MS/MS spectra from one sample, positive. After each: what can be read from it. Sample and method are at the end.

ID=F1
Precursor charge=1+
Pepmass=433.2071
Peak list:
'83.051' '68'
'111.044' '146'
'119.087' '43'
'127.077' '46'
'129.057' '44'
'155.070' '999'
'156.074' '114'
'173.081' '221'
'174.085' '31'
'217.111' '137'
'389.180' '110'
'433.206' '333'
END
Tentatively 1,4,7,14,17,20-hexaoxacyclohexacosane-8,13,21,26-tetrone, O=C1CCCCC(=O)OCCOCCOC(=O)CCCCC(=O)OCCOCCO1 (C20H32O10, [M+H]+). Class: Carboxylic acids and derivatives. (p = 0.66). Retention 4.7 min.
Possible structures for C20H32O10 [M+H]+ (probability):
  1,4,7,14,17,20-hexaoxacyclohexacosane-8,13,21,26-tetrone, O=C1CCCCC(=O)OCCOCCOC(=O)CCCCC(=O)OCCOCCO1, p=0.66
  something else, p=0.34
Peak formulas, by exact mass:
  111.044: C6H7O2+
  119.087: C9H11+
  155.070: C8H11O3+
  173.081: C8H13O4+
  389.180: C18H29O9+ (C2H4O lost)
  433.206: precursor

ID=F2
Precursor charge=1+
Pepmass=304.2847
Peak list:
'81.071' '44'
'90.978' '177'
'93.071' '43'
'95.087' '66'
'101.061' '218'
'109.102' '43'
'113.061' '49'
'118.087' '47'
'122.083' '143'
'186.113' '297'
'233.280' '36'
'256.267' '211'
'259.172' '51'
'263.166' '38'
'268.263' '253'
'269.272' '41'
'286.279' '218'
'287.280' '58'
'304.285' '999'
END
Best ion formula, uncertain: C17H38NO3+. Retention 4.7 min.

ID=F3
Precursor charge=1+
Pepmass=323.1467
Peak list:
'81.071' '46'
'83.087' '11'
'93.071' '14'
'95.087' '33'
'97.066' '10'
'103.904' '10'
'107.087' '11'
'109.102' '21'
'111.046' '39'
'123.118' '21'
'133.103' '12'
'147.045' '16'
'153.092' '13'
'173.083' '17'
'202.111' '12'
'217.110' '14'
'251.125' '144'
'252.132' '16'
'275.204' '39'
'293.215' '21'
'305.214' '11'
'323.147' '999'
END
Best ion formula, uncertain: C15H24NaO6+. (p = 0.54). Retention 4.7 min.
Peak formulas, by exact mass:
  93.071: C7H9+
  95.087: C7H11+
  97.066: C6H9O+
  107.087: C8H11+
  109.102: C8H13+
  123.118: C9H15+
  147.045: C9H7O2+
  153.092: C9H13O2+
  251.125: C12H20NaO4+ (C3H4O2 lost)
  323.147: precursor

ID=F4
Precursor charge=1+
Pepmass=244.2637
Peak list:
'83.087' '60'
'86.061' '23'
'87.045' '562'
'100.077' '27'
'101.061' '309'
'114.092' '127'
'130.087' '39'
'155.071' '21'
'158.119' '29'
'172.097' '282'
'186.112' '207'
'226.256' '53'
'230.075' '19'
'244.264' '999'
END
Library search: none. No formula scored well. Retention 4.8 min.

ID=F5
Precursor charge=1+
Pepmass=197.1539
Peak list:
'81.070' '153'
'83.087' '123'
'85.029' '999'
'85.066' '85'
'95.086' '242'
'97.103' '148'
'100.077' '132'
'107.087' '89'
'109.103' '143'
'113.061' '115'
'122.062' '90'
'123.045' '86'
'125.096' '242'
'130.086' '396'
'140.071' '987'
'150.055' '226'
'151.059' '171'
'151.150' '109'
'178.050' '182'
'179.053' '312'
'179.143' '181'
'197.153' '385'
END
The ion is C12H21O2+. Retention 4.8 min.

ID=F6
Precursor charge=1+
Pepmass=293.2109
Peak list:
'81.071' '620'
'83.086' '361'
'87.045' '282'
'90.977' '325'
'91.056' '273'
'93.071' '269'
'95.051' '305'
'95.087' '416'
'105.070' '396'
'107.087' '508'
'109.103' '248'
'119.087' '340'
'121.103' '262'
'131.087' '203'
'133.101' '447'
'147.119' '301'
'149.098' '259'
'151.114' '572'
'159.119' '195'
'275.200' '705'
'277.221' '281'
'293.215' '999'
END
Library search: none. No formula scored well. Neutral losses: H2O to 275.200. Small ions: 133.101 C10H13+, 105.070 C8H9+, 83.086 C6H11+, 81.071 C6H9+. Retention 4.8 min.

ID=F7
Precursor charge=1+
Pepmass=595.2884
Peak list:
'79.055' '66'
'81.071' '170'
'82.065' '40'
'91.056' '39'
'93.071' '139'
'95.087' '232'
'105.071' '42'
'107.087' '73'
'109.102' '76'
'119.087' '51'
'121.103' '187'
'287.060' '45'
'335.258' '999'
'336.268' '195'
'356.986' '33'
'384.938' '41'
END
A weak lead: LPI 18:3, C27H47O12P, [M+H]+. This ion alone may not settle the call. (p = 0.57). Retention 4.8 min.
Peak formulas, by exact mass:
  79.055: C6H7+
  93.071: C7H9+
  107.087: C8H11+
  109.102: C8H13+
  119.087: C9H11+
  335.258: C21H35O3+
  336.268: C21H36O3+•

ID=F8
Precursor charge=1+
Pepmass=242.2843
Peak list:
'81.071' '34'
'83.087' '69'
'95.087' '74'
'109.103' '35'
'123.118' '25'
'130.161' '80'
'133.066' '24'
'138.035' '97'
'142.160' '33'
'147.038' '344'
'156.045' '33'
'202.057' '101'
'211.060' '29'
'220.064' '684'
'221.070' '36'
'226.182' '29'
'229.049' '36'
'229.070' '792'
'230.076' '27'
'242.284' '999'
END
Best ion formula, uncertain: C16H36N+. This scan alone may not settle the call. Much of the strong signal is not assigned to this ion. Retention 4.8 min.

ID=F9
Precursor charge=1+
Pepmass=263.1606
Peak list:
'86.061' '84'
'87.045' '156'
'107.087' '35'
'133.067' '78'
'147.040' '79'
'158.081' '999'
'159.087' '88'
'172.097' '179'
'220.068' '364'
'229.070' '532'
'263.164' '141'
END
Best ion formula, uncertain: C11H23N2O5+. This scan alone may not settle the call. (p = 0.77). Retention 4.8 min.
Peak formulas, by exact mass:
  87.045: C4H7O2+
  147.040: C4H7N2O4+
  158.081: C7H12NO3+
  172.097: C8H14NO3+ (C3H9NO2 lost)
  263.164: precursor

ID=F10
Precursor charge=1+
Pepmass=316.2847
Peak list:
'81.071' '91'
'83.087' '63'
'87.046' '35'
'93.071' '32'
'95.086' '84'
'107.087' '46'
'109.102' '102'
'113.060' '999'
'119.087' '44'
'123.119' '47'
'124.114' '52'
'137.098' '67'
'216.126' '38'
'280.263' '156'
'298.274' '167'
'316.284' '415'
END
The ion is C18H38NO3+. This scan alone may not settle the call. (p = 0.98). Retention 4.8 min.
Peak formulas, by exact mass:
  95.086: C7H11+
  109.102: C8H13+
  113.060: C6H9O2+
  280.263: C18H34NO+ (2 H2O lost)
  298.274: C18H36NO2+ (H2O lost)
  316.284: precursor

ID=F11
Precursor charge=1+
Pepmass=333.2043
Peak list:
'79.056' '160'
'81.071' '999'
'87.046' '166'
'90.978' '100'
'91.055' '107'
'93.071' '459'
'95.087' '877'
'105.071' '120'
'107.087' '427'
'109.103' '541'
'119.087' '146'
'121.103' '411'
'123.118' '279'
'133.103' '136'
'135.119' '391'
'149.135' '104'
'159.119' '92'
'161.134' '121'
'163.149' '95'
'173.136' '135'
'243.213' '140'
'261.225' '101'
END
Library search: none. No formula scored well. Small ions: 163.149 C12H19+, 91.055 C7H7+. Retention 4.8 min.

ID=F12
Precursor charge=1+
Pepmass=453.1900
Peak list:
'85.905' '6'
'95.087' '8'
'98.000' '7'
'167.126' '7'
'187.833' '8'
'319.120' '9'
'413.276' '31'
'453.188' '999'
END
Best ion formula, uncertain: C24H30NaO7+. This scan alone may not settle the call. Retention 4.8 min.

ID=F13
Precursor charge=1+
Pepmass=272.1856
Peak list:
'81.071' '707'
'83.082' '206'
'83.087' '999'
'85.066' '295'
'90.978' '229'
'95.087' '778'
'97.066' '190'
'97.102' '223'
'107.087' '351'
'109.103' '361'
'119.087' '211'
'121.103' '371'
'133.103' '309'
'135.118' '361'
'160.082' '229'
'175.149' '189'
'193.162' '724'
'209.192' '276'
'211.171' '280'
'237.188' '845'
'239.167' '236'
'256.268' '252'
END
Best ion formula, uncertain: C14H26NO4+. This scan alone may not settle the call. Retention 4.9 min.

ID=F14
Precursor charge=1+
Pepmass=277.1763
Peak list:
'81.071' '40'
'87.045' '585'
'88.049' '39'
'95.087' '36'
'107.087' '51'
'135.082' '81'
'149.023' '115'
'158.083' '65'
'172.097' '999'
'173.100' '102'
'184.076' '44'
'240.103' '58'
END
Best ion formula, uncertain: C12H25N2O5+. (p = 0.90). Retention 4.9 min.
Peak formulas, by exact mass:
  87.045: C4H7O2+
  149.023: C8H5O3+
  172.097: C8H14NO3+

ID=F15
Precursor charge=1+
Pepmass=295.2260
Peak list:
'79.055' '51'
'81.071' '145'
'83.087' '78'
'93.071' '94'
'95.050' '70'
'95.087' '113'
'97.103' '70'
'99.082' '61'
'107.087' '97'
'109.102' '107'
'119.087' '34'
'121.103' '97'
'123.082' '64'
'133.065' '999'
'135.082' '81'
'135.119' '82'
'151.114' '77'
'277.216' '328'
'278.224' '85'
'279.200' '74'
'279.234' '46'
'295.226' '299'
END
The ion is C18H31O3+. This scan alone may not settle the call. (p = 0.98). Retention 4.9 min.
Peak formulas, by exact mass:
  79.055: C6H7+
  81.071: C6H9+
  95.050: C6H7O+
  109.102: C8H13+
  133.065: C9H9O+
  277.216: C18H29O2+ (H2O lost)
  295.226: precursor

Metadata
Source: Zea mays
Instrument: Q-Exactive
Health: healthy
Method: Q-Exactive LC-MS/MS
Project: 3D-Maize I
MassIVE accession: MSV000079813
